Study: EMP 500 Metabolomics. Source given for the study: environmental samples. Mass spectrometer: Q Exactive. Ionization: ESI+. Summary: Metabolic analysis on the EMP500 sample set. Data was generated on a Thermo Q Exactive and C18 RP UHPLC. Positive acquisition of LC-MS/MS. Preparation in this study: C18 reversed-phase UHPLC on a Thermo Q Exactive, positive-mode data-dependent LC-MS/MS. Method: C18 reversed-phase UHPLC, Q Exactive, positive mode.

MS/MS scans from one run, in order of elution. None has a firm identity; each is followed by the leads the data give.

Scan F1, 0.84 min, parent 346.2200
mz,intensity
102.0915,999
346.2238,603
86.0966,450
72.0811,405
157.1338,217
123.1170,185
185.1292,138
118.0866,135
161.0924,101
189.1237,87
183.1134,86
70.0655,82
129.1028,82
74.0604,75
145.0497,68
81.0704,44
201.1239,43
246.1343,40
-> Best ion formula, uncertain: C17H32NO6+. This scan alone may not settle the call. Estimated probability 0.51.
Assigned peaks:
- 70.0655 C4H8N+
- 72.0811 C4H10N+
- 74.0604 C3H8NO+
- 81.0704 C6H9+
- 86.0966 C5H12N+
- 102.0915 C5H12NO+
- 118.0866 C5H12NO2+
- 123.1170 C9H15+
- 145.0497 C6H9O4+
- 246.1343 C11H20NO5+ loss of C6H12O
- 346.2238 precursor

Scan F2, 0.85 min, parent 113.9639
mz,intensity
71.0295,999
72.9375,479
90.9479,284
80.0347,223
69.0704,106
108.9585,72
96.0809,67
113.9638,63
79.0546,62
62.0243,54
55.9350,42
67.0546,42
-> Probably not a sample metabolite as such: iron adduct ion, FeC2H4NO+. This scan alone may not settle the call. Estimated probability 0.95.

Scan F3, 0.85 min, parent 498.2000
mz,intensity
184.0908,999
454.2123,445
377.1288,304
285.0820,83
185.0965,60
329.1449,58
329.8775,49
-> Candidate ion formulas, none certain: C20H36NO11S+ (83% of fragment height). Losses from the precursor: CO2 to 454.2123.
